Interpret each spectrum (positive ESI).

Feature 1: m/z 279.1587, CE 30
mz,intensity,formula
57.070,5,C4H9+
71.085,5,C5H11+
149.023,100,C8H5O3+
167.033,3,
Annotation: Tentatively MEHP, CCCCC(CC)COC(=O)c1ccccc1C(=O)O (C16H22O4, [M+H]+). Observed at 22.1 min.
Possible structures for C16H22O4 [M+H]+ (probability): MEHP, CCCCC(CC)COC(=O)c1ccccc1C(=O)O (0.66); Octyl hydrogen phthalate, CCCCCCCCOC(=O)c1ccccc1C(=O)O (0.04); other (0.30)

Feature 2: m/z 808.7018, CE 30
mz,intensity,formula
57.070,28,C4H9+
67.054,38,C5H7+
69.070,35,C5H9+
71.086,28,C5H11+
81.069,57,C6H9+
83.085,45,C6H11+
92.011,100,
95.085,77,C7H11+
97.101,44,C7H13+
109.101,63,C8H13+
123.923,29,
137.132,33,C10H17+
158.917,27,
243.195,43,C14H27O3+
378.675,27,
537.452,53,C33H61O5+
549.485,80,C35H65O4+
Annotation: Ion formula probably C49H94NO7+. Observed at 22.1 min.

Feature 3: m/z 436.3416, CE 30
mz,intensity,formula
57.070,10,C4H9+
71.085,15,C5H11+
84.910,1,
92.010,4,
113.132,1,
149.023,100,C8H5O3+
167.033,14,C8H7O4+
209.081,2,
212.045,1,
250.162,1,
428.969,1,
Annotation: Likely formula C26H42O4 ([M+NH4]+, ion C26H46NO4+). Class: Benzene and substituted derivatives. Observed at 22.2 min.
Possible structures for C26H42O4 [M+NH4]+ (probability): Dinonyl phthalate, CCCCCCCCCOC(=O)c1ccccc1C(=O)OCCCCCCCCC (0.11); Octyl decyl phthalate, CCCCCCCCCCOC(=O)c1ccccc1C(=O)OCCCCCCCC (0.05); 1-O-heptyl 2-O-undecyl benzene-1,2-dicarboxylate, CCCCCCCCCCCOC(=O)c1ccccc1C(=O)OCCCCCCC (0.04); bis(2-ethylheptyl) benzene-1,2-dicarboxylate, CCCCCC(CC)COC(=O)c1ccccc1C(=O)OCC(CC)CCCCC (0.03); other (0.77)

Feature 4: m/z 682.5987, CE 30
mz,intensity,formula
57.070,20,C4H9+
61.886,8,
62.012,7,
67.054,14,C5H7+
69.070,15,C5H9+
81.070,32,C6H9+
83.085,9,C6H11+
85.101,9,C6H13+
88.112,100,
89.115,32,
92.007,17,
92.013,17,
95.085,43,C7H11+
97.102,16,C7H13+
109.101,26,C8H13+
120.949,10,
123.117,21,C9H15+
231.184,10,
411.346,29,C25H47O4+
423.347,16,C26H47O4+
451.379,12,
493.425,16,C31H57O4+
535.468,18,
Annotation: Ion formula C41H80NO6+; adduct and structure open. A better scan would help confirm this. Observed at 22.2 min.

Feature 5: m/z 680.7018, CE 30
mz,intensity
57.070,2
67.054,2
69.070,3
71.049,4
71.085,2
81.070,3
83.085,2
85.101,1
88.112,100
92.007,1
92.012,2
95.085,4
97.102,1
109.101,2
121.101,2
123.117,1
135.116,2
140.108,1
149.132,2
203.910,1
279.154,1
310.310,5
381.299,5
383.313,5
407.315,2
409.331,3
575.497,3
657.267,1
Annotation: Candidate ion formulas, none certain: C43H90N3O2+ 0.13. Small ions: 88.112 C5H14N+. Observed at 22.2 min.

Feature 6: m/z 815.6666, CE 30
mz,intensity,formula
60.081,3,
81.070,3,
85.898,2,
85.941,3,
86.096,9,C5H12N+
92.007,6,
109.101,2,
125.000,3,
169.829,2,
184.073,100,C5H15NO4P+
270.766,2,
536.468,3,
568.284,3,
725.070,3,
777.276,3,
815.666,12,C46H92N2O7P+ (precursor)
Annotation: Tentatively the lipid PC O-38:3 (C46H88NO7P, [M+NH4]+). Observed at 22.2 min.

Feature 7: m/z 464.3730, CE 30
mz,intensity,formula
57.070,3,
74.096,100,C4H12N+
92.011,1,
149.023,3,
Annotation: Ion formula probably C28H50NO4+. Observed at 22.2 min.

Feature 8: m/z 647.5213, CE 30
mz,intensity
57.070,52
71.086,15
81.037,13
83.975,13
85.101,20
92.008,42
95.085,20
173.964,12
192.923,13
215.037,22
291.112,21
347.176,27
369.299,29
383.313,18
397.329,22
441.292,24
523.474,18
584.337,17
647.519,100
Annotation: Ion formula C38H72NaO6+; adduct and structure open. Another ion of the same compound would help confirm this. Observed at 22.2 min.

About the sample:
Sample origin: Mus musculus
Mass spectrometer: Thermo Q Exactive Orbitrap
This injection: strain: 3T3-L1; time: 96 h; treatment: branched-chain fatty acid mix (iso-FA 16:0, iso-FA 17:0, anteiso-FA 17:0); dose: 100 uM; material: differentiated adipocytes (cultured cells); genotype: wild type
Project: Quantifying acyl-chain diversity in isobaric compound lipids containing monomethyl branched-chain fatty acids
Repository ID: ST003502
